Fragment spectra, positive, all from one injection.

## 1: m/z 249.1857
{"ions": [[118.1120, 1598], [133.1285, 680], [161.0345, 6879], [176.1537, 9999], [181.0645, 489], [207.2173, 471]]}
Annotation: Tentative composition C16H25O2+. A better scan would help confirm this. Some main peaks are unassigned, so the spectrum may be mixed. Observed at 35 s.

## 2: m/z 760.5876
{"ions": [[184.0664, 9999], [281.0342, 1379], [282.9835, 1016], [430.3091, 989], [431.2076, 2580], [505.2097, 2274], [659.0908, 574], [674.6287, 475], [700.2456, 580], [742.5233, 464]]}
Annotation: Tentative composition C42H83NO8P+. A better scan would help confirm this. Observed at 40 s.

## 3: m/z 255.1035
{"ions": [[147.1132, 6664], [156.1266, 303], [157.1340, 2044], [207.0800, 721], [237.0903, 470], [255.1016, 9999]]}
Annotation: Unknown. Observed at 135 s.

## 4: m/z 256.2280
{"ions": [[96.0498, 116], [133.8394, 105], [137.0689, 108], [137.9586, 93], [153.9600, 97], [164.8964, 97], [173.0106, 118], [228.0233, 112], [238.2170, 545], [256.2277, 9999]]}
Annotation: Tentative composition C15H30NO2+. A better scan would help confirm this. Observed at 168 s.

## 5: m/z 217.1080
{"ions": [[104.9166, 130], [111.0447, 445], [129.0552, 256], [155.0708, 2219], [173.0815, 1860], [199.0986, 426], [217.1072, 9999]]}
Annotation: [M+H]+ of C10H16O5; best candidate, uncertain: Lactone G (AA-DEG), O=C1CCCCC(=O)OCCOCCO1. A better scan would help confirm this. Observed at 173 s.
Chance of each structure: Lactone G (AA-DEG), O=C1CCCCC(=O)OCCOCCO1 as [M+H]+ 55% | bis(2-hydroxyethyl) hexanedioate, O=C(CCCCC(=O)OCCO)OCCO as [M+H-H2O]+ 5% | 6-[2-(2-hydroxyethoxy)ethoxy]-6-oxohexanoic acid, O=C(O)CCCCC(=O)OCCOCCO as [M+H-H2O]+ 4% | not listed 36%
Assigned peaks: 217.1072 C10H17O5+ (precursor) | 173.0815 C8H13O4+ (loss of C2H4O) | 155.0708 C8H11O3+ (loss of C2H6O2) | 129.0552 C6H9O3+ (loss of C4H8O2) | 111.0447 C6H7O2+

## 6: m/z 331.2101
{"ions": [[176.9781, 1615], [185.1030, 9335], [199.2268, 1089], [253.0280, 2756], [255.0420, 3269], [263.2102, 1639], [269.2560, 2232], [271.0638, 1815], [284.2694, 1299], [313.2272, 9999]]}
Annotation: Tentative composition C15H32NaO6+. Another ion of the same compound would help confirm this. Some main peaks are unassigned, so the spectrum may be mixed. Observed at 180 s.

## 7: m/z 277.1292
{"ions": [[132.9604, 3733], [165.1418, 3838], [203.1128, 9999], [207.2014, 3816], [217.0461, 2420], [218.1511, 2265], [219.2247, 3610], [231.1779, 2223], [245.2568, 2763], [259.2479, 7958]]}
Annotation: Unknown. Observed at 189 s.

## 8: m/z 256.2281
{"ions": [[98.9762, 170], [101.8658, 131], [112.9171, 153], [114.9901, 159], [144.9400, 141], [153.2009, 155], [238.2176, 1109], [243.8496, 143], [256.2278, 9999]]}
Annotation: Tentative composition C15H30NO2+. Observed at 189 s.
Assigned peaks: 256.2278 C15H30NO2+ (precursor) | 238.2176 C15H28NO+ (loss of H2O)

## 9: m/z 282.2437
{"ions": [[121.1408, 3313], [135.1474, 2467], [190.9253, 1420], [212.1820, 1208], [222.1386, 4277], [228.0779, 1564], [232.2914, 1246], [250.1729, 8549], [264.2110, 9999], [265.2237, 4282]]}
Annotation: Tentative composition C17H32NO2+. A better scan would help confirm this. Some main peaks are unassigned, so the spectrum may be mixed. Observed at 195 s.

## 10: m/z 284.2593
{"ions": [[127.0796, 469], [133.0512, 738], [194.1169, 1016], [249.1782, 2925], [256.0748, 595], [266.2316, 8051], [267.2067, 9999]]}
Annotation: Composition C17H34NO2+; not identified further. A better scan would help confirm this. Some main peaks are unassigned, so the spectrum may be mixed. Observed at 198 s.

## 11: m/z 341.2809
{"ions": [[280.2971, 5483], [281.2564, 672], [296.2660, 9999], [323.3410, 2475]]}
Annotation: Tentative composition C19H37N2O3+. A better scan would help confirm this. Some main peaks are unassigned, so the spectrum may be mixed. Observed at 202 s.

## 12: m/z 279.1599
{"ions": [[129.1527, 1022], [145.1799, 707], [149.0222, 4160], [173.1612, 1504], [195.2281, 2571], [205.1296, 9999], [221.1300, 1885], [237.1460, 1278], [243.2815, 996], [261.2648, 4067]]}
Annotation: Composition C16H23O4+; not identified further. A better scan would help confirm this. Some main peaks are unassigned, so the spectrum may be mixed. Observed at 203 s.

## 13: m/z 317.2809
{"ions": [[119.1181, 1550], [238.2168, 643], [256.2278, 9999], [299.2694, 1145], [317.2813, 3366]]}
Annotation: Ion C17H37N2O3+, likely [M+H]+ of C17H36N2O3; structure open. Observed at 212 s.
Chance of each structure for C17H36N2O3 [M+H]+: O=C(CCCCCCCCCCCO)NCCCNCCO (in silico) 8% | CCCCCCCCCC(O)CC(=O)NCCCNCCO (in silico) 7% | not listed 85%
Assigned peaks: 317.2813 C17H37N2O3+ (precursor) | 299.2694 C17H35N2O2+ (loss of H2O) | 256.2278 C15H30NO2+ (loss of C2H7NO) | 238.2168 C15H28NO+ (loss of C2H9NO2) | 119.1181 C5H15N2O+

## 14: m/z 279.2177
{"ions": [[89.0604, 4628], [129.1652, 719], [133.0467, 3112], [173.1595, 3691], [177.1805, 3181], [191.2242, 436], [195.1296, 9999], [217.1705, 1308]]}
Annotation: Composition C14H31O5+; not identified further. A better scan would help confirm this. Some main peaks are unassigned, so the spectrum may be mixed. Observed at 223 s.

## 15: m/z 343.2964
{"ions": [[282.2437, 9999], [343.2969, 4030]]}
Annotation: Tentative composition C19H39N2O3+. Observed at 229 s.
Assigned peaks: 343.2969 C19H39N2O3+ (precursor) | 282.2437 C17H32NO2+ (loss of C2H7NO)

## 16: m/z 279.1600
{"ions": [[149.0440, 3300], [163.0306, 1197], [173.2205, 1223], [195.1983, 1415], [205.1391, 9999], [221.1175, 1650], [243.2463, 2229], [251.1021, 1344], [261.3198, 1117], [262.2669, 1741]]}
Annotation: Composition C16H23O4+; not identified further. A better scan would help confirm this. Some main peaks are unassigned, so the spectrum may be mixed. Observed at 235 s.

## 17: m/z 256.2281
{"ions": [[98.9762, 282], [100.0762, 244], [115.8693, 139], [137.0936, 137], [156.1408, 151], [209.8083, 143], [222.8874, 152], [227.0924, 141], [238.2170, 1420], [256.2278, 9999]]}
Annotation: Composition C15H30NO2+; not identified further. A better scan would help confirm this. Observed at 237 s.
Assigned peaks: 256.2278 C15H30NO2+ (precursor) | 238.2170 C15H28NO+ (loss of H2O) | 100.0762 C5H10NO+

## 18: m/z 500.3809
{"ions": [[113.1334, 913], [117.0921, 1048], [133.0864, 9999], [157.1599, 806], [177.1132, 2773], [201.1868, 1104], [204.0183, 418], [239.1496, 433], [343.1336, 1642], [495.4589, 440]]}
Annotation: [M+NH4]+ of C24H50O9; best candidate, uncertain: CCCCCCCCOCCOCCOCCOCCOCCOCCOCCOCCO. Likely class: Organooxygen compounds. A better scan would help confirm this. Observed at 271 s.
Chance of each structure for C24H50O9 [M+NH4]+: CCCCCCCCOCCOCCOCCOCCOCCOCCOCCOCCO 60% | CCCCCCCCC(O)COCCOCCOCCOCCOCCOCCOCCO 3% | not listed 37%
Assigned peaks: 239.1496 C10H23O6+ | 177.1132 C8H17O4+ | 157.1599 C10H21O+ | 133.0864 C6H13O3+ | 117.0921 C6H13O2+ | 113.1334 C8H17+

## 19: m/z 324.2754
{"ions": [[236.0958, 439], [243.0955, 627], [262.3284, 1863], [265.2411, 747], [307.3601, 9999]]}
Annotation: Tentative composition C16H38NO5+. Another ion of the same compound would help confirm this. Some main peaks are unassigned, so the spectrum may be mixed. Observed at 296 s.

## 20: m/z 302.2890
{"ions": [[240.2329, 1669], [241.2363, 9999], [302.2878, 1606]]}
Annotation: Composition C17H37N2O2+; not identified further. What was isolated is the M+1 isotope of that ion. Observed at 304 s.

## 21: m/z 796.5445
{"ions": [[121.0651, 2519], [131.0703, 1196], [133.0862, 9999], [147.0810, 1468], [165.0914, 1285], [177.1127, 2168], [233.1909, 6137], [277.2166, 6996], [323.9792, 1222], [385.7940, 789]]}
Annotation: Ion C40H78NO14+, likely [M+NH4]+ of C40H74O14; structure open. Observed at 334 s.
Chance of each structure for C40H74O14 [M+NH4]+: Triton X-100.13, CC(C)(C)CC(C)(C)c1ccc(OCCOCCOCCOCCOCCOCCOCCOCCOCCOCCOCCOCCOCCO)cc1 46% | CCCCCCCCc1ccc(OCCOCCOCCOCCOCCOCCOCCOCCOCCOCCOCCOCCOCCO)cc1 13% | not listed 41%
Assigned peaks: 277.2166 C18H29O2+ | 233.1909 C16H25O+ | 177.1127 C8H17O4+ | 165.0914 C10H13O2+ | 147.0810 C10H11O+ | 133.0862 C6H13O3+ | 131.0703 C6H11O3+ | 121.0651 C8H9O+

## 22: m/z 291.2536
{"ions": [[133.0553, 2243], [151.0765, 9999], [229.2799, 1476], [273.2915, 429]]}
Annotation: Tentative composition C16H35O4+. A better scan would help confirm this. Observed at 400 s.

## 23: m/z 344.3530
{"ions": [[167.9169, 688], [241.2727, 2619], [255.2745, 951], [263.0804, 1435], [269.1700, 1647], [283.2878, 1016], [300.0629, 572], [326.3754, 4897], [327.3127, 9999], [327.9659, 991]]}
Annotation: Composition C21H46NO2+; not identified further. Observed at 427 s.

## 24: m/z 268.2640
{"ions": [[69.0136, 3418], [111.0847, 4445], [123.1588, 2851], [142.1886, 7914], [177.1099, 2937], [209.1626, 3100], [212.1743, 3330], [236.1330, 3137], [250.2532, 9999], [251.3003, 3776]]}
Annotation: Tentative composition C17H34NO+. Some main peaks are unassigned, so the spectrum may be mixed. Observed at 434 s.

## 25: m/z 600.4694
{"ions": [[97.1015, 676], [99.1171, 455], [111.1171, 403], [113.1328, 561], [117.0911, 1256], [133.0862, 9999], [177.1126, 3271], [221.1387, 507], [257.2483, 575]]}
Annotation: Likely Polidocanol, CCCCCCCCCCCCOCCOCCOCCOCCOCCOCCOCCOCCOCCO or a close isomer (C30H62O10, [M+NH4]+). Likely class: Organooxygen compounds. Observed at 436 s.
Chance of each structure for C30H62O10 [M+NH4]+: Polidocanol, CCCCCCCCCCCCOCCOCCOCCOCCOCCOCCOCCOCCOCCO 75% | not listed 25%
Assigned peaks: 257.2483 C16H33O2+ | 221.1387 C10H21O5+ | 177.1126 C8H17O4+ | 133.0862 C6H13O3+ | 117.0911 C6H13O2+ | 113.1328 C8H17+ | 111.1171 C8H15+ | 99.1171 C7H15+ | 97.1015 C7H13+

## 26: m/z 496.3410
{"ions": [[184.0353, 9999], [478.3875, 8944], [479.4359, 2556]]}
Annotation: Tentative composition C24H51NO7P+. A better scan would help confirm this. Some main peaks are unassigned, so the spectrum may be mixed. Observed at 453 s.

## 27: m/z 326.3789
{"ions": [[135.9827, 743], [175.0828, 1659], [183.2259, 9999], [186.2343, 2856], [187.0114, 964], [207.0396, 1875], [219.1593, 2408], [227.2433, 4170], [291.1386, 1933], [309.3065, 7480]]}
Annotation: Tentative composition C22H48N+. Some main peaks are unassigned, so the spectrum may be mixed. Observed at 491 s.

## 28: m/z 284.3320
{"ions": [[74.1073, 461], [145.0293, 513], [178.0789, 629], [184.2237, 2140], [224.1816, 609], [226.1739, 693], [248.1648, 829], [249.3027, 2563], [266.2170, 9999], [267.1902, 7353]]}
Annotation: Tentative composition C19H42N+. A better scan would help confirm this. Some main peaks are unassigned, so the spectrum may be mixed. Observed at 505 s.

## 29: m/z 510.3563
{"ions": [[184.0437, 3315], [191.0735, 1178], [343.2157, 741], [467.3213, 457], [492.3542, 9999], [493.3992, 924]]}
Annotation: Tentative composition C25H53NO7P+. Some main peaks are unassigned, so the spectrum may be mixed. Observed at 510 s.

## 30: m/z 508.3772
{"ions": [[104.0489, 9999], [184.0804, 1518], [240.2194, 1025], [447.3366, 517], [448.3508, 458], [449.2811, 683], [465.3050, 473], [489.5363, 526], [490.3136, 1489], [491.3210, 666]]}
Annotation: Tentative composition C26H55NO6P+. Observed at 515 s.
Assigned peaks: 104.0489 C7H6N+

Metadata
Species: Homo sapiens
Mass spectrometer: LTQ Orbitrap Velos
Preparation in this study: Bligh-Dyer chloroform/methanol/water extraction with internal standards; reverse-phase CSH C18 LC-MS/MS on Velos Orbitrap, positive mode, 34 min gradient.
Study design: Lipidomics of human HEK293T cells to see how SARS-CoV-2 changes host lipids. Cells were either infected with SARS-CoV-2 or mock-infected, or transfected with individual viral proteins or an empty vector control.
Time: 48 h
Strain: HEK293T
Treatment: viral protein NSP1 plasmid
Material: cells
Project: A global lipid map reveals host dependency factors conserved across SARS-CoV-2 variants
